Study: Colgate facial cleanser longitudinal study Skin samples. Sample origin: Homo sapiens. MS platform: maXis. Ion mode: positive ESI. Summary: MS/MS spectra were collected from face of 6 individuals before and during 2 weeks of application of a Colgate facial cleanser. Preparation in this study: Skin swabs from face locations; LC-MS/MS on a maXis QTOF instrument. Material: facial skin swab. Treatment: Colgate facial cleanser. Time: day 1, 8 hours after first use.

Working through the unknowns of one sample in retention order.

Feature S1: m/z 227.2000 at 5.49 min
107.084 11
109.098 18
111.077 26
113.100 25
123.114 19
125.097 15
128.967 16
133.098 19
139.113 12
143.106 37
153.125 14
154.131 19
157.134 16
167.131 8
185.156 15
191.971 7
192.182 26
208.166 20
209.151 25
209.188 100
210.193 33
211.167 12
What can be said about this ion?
[M+H]+ of C14H26O2, probably 2,4,7,9-Tetramethyl-5-decyne-4,7-diol, CC(C)CC(C)(O)C#CC(C)(O)CC(C)C. Much of the strong signal is not assigned to this ion.

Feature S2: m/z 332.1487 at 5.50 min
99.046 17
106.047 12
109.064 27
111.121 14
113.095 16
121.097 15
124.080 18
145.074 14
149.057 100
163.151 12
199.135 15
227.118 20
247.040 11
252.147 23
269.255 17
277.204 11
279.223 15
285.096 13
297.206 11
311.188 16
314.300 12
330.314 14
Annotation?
Ion formula probably C18H22NO5+. Much of the strong signal is not assigned to this ion.

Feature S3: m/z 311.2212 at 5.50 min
81.071 6 C6H9+
95.088 5
108.091 6
109.024 6
141.090 6 C8H13O2+
141.129 6
181.085 9 C10H13O3+
183.100 8 C10H15O3+
189.129 7
194.075 7
211.140 12
225.084 7
248.221 5
251.108 6
264.183 6
275.206 13
291.193 10
292.206 6
293.209 100 C18H29O3+
294.213 31
309.169 9
309.207 11
What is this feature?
C18H31O4+; most likely C18H30O4 as [M+H]+. No structure assigned. (p = 0.85)

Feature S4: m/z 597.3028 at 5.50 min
109.100 11 C8H13+
151.146 12
155.007 34
175.147 11 C13H19+
183.059 11
185.091 11
191.107 13 C12H15O2+
295.152 10 C16H23O5+
299.160 11 C12H28O6P+
300.286 15
317.062 27 C9H18O10P+
321.137 11
333.204 11
335.074 16 C9H20O11P+
337.097 11
337.272 100 C21H37O3+
338.276 34
339.242 21
339.278 16
579.367 10
595.368 13
597.294 31
What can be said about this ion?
Tentatively the lipid LPI 18:2 (C27H49O12P, [M+H]+). This scan alone may not settle the call. (p = 0.50)

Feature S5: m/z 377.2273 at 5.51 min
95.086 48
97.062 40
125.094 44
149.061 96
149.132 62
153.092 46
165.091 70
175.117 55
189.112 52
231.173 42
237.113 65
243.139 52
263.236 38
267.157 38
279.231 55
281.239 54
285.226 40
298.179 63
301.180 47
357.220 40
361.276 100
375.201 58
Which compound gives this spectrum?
Losses from the precursor: HF to 357.220. Small ions: 149.132 C11H17+, 95.086 C7H11+.

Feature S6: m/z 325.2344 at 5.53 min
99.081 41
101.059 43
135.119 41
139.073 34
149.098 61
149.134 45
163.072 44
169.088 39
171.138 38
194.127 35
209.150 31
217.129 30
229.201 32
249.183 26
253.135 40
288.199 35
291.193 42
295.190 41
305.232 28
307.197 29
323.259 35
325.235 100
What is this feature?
Ion formula probably C19H33O4+. This scan alone may not settle the call. Much of the strong signal is not assigned to this ion.

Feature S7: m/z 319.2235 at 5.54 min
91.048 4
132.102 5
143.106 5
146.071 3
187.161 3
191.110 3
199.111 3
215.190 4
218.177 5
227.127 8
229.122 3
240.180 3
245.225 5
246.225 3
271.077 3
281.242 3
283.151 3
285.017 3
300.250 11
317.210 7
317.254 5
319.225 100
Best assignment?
Ion formula probably C20H31O3+. This scan alone may not settle the call.

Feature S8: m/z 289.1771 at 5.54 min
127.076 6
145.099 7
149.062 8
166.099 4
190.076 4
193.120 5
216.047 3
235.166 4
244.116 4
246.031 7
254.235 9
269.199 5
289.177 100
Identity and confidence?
Ion formula C16H26NaO3+; adduct and structure open. Another ion of the same compound would help confirm this.

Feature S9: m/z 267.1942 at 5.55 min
98.984 9
99.079 22 C6H11O+
100.084 11
123.082 11
125.064 16
127.075 12 C7H11O2+
135.080 15 C9H11O+
157.120 12
161.132 5 C12H17+
167.146 12
191.099 8
205.117 10
207.136 12 C13H19O2+
209.110 15
223.212 7
227.046 7
231.130 19
249.146 9
249.183 100 C16H25O2+
250.185 13
263.121 10
267.194 69 precursor
Identity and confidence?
Ion formula probably C16H27O3+. (p = 0.52)

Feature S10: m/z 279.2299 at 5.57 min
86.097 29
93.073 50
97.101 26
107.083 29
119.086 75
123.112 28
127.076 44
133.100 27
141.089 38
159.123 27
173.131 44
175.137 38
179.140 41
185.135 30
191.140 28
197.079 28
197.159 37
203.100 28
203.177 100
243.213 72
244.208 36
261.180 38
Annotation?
Small ions: 97.101 C7H13+, 86.097 C5H12N+.

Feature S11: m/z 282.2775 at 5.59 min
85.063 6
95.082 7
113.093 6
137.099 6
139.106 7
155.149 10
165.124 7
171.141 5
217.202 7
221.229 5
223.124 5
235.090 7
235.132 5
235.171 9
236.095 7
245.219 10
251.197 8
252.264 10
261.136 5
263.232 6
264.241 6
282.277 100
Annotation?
Ion formula C18H36NO+; adduct and structure open. This scan alone may not settle the call.

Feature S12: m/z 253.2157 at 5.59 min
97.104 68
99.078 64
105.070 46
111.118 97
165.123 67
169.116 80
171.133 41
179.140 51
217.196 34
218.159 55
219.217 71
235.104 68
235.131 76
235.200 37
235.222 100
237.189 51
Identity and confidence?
Ion formula probably C16H29O2+. Much of the strong signal is not assigned to this ion.

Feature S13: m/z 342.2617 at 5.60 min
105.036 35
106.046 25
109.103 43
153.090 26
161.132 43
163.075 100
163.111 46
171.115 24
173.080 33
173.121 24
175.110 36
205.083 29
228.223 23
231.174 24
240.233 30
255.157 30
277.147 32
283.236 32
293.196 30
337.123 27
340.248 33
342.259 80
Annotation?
Candidate ion formulas, none certain: C19H36NO4+, score 0.43.

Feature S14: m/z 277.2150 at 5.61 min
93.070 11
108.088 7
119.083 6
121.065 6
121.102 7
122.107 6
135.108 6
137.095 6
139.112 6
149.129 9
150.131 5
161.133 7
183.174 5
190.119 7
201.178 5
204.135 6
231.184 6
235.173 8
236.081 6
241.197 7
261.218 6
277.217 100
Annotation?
Ion formula probably C18H29O2+.

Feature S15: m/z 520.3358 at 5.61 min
99.045 6 C5H7O2+
109.062 5
135.114 5
175.104 8
184.073 100 C5H15NO4P+
185.086 7
197.113 5
223.099 5
245.225 6 C18H29+
249.111 8 C14H17O4+
287.151 5
291.162 5
294.104 5
305.137 5
349.191 7
375.179 7
403.252 5
517.304 9
517.353 5
518.234 6
518.309 18
520.337 54 precursor
What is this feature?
Tentatively the lipid LPC 18:2 (C26H50NO7P, [M+H]+). This scan alone may not settle the call. (p = 0.54)

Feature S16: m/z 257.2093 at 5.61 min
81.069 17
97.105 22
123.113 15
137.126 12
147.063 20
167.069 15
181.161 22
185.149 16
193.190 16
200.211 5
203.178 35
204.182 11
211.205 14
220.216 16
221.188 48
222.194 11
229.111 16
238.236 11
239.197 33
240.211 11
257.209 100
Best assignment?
Ion formula probably C15H29O3+.

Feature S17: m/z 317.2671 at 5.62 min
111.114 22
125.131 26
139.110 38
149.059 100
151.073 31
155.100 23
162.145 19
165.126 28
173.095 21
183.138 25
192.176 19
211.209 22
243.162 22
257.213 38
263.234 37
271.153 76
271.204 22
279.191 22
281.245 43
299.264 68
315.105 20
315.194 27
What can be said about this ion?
Ion formula probably C18H37O4+.

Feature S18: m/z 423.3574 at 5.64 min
127.077 2
149.136 3
191.071 2
275.198 3
320.293 100 C21H38NO+
321.296 22
322.296 6
369.276 2
421.265 3
421.280 3
423.358 28 precursor
What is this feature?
Ion formula probably C25H47N2O3+. This scan alone may not settle the call. (p = 0.74).
Candidates, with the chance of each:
CCCCCCC(O)CC=CCCCCCCCC(=O)NCCC[N+](C)(C)CC(=O)[O-] as [M+H-H2O]+ (27%)
CCCCCC=CCC=CCCCCCCCC(=O)NCCC[N+](C)(C)CC(=O)[O-] as [M+H]+ (6%)
not listed (67%)

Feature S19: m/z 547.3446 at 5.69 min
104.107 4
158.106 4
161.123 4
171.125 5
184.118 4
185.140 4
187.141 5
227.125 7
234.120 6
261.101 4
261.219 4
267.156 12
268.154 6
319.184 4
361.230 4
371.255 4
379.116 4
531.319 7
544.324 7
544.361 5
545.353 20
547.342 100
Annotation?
Ion formula C26H52NaO10+; adduct and structure open. Another ion of the same compound would help confirm this.

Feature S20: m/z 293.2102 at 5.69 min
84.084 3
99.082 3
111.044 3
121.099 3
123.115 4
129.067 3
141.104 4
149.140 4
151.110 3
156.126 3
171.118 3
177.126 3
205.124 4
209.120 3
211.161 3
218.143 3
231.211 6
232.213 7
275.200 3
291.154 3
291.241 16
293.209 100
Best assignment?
Ion formula C18H29O3+; adduct and structure open. This scan alone may not settle the call.

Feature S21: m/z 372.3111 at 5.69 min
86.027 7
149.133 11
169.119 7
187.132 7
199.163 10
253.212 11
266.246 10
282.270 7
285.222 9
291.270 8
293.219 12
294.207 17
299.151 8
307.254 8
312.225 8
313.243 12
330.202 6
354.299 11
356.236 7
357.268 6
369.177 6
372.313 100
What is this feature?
Ion formula probably C21H42NO4+.

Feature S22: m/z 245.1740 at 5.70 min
97.102 7 C7H13+
107.083 5
109.067 3
121.057 2
125.095 9 C8H13O+
126.096 5
139.122 3
143.106 4 C8H15O2+
145.092 3
153.084 2
171.143 5
181.120 3
187.134 4 C10H19O3+
199.135 2
200.136 5
209.190 5
217.048 3
217.143 100 C11H21O4+
218.148 13
231.163 7
245.173 17 precursor
Which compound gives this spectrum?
C13H25O4+; most likely C13H24O4 as [M+H]+. No structure assigned. This scan alone may not settle the call. (p = 0.90).
Candidates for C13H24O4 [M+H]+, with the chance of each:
Diethyl azelate, CCOC(=O)CCCCCCCC(=O)OCC (11%)
diethyl 2-hexylpropanedioate, CCCCCCC(C(=O)OCC)C(=O)OCC (5%)
not listed (84%)
